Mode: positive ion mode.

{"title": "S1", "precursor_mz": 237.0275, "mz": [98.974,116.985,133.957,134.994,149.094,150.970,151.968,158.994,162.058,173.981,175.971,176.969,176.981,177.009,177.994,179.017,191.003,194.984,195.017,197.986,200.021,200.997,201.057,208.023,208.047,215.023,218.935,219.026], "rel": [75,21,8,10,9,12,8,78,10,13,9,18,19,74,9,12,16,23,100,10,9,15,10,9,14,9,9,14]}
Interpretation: Reads as metal adduct ion. Estimated probability 0.65. RT 2.5 min.

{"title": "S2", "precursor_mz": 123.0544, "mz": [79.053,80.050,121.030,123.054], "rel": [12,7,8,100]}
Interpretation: Tentative composition C6H7N2O+. A better scan would help confirm this. RT 2.5 min.

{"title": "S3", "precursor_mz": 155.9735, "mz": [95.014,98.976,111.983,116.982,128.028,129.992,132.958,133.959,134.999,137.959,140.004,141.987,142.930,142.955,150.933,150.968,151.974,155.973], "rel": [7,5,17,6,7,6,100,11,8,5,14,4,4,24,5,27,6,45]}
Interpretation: Reads as inorganic or metal-containing ion. Estimated probability 0.80. RT 2.5 min.

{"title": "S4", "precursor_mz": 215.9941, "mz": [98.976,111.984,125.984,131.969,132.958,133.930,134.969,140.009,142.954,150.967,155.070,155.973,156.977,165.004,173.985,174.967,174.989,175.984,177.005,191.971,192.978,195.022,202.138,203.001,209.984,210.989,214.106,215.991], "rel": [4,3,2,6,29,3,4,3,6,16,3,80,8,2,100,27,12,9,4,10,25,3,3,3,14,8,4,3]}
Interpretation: Reads as inorganic or metal-containing ion. Estimated probability 0.80. RT 2.6 min.

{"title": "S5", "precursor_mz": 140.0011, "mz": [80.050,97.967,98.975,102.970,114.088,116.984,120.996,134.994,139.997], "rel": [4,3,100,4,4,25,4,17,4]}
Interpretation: Reads as inorganic or metal-containing ion. Estimated probability 0.80. RT 2.6 min.

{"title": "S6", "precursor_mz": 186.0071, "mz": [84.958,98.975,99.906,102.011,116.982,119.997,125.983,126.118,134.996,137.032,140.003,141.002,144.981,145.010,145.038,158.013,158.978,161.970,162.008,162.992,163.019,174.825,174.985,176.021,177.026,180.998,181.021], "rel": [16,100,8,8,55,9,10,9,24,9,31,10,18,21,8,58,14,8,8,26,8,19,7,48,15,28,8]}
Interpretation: Likely calcium adduct ion: CaC6H7N2ONa+. Estimated probability 0.91. RT 2.7 min.

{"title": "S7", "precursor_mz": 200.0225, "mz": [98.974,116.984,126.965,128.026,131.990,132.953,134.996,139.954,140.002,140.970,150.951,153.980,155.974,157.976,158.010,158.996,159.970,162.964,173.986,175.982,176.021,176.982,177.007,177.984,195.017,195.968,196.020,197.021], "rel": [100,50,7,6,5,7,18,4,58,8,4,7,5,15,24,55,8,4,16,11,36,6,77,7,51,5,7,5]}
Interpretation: Likely calcium adduct ion: CaC6H10NO4+. Estimated probability 0.97. RT 2.7 min.

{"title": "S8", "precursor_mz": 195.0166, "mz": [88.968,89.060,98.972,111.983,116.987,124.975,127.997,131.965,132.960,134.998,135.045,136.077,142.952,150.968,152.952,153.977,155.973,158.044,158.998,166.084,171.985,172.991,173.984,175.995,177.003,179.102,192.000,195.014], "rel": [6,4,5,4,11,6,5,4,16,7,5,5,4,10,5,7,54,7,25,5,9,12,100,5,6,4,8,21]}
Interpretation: Reads as inorganic or metal-containing ion. A better scan would help confirm this. Estimated probability 0.78. RT 2.8 min.

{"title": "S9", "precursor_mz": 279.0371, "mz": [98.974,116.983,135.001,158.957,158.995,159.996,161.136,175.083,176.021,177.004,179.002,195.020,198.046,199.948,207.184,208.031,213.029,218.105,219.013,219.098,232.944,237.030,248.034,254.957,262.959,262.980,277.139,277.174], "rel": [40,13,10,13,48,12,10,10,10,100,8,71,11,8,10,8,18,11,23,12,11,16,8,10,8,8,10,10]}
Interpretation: Mass differences fit C6H10O5 to 116.983, C6H12O6 to 98.974. RT 2.8 min.

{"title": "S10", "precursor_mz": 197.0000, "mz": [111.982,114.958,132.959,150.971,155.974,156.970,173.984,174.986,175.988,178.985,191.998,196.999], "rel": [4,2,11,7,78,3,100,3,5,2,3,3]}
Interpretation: Reads as inorganic or metal-containing ion. Estimated probability 0.80. RT 2.9 min.

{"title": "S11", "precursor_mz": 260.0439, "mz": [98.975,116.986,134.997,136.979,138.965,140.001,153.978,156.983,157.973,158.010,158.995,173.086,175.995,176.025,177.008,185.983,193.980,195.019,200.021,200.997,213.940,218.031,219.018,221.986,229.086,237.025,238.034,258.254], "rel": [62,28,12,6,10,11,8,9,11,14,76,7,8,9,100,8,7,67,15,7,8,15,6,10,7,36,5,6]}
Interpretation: Likely calcium adduct ion: CaC8H14NO6+. Estimated probability 0.95. RT 2.9 min.

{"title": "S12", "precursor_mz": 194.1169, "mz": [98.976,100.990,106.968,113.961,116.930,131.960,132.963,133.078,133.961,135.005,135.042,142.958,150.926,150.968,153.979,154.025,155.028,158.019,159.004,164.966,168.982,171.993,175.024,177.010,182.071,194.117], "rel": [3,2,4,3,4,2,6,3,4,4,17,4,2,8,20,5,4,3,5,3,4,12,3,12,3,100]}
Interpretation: Tentative composition C11H16NO2+. A better scan would help confirm this. RT 3.0 min.

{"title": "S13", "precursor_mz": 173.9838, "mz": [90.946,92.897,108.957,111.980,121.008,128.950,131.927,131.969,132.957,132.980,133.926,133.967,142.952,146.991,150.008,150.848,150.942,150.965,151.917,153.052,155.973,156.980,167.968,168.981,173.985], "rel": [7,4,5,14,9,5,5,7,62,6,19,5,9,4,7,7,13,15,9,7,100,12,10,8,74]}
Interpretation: Tentative composition C5H4NO4S+. A better scan would help confirm this. RT 3.0 min.

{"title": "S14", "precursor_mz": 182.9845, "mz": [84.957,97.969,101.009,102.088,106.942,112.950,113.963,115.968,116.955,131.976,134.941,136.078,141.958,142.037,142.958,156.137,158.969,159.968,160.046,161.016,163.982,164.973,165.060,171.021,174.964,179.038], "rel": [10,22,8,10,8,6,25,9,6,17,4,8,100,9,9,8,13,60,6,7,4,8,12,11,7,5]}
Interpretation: Reads as inorganic or metal-containing ion. Estimated probability 0.80. RT 3.0 min.

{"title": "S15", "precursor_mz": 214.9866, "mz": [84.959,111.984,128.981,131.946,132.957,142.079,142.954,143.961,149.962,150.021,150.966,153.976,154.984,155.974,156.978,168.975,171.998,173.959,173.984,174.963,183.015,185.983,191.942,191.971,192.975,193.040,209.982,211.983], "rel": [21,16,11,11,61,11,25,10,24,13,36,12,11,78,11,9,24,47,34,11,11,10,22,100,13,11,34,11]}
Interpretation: Reads as inorganic or metal-containing ion. Estimated probability 0.80. RT 3.1 min.

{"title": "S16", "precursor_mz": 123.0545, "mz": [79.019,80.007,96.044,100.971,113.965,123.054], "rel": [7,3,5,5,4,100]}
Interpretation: Tentative composition C6H7N2O+. A better scan would help confirm this. RT 3.1 min.

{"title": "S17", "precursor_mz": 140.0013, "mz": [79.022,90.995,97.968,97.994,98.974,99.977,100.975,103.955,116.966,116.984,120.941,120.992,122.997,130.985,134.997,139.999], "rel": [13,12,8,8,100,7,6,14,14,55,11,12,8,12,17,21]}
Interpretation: Reads as inorganic or metal-containing ion. Estimated probability 0.80. RT 3.2 min.

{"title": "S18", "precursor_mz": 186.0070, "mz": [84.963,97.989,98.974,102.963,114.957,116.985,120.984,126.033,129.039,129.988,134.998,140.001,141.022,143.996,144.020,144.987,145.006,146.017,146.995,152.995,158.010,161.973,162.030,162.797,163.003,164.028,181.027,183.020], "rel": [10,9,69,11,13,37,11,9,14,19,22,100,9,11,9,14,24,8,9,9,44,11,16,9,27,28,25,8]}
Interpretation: Likely calcium adduct ion: CaC6H7N2ONa+. A better scan would help confirm this. Estimated probability 0.89. RT 3.2 min.

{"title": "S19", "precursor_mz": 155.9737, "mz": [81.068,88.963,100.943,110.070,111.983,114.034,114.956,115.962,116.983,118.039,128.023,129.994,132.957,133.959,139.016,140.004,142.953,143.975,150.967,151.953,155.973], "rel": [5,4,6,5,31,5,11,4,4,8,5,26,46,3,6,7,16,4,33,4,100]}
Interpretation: Reads as inorganic or metal-containing ion. Estimated probability 0.80. RT 3.3 min.

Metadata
Acquired on: maXis
Study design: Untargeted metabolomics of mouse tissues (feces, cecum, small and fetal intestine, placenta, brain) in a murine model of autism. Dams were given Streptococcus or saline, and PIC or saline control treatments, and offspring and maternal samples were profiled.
Run details: run type: blank
Study: CalTech murine model autism study
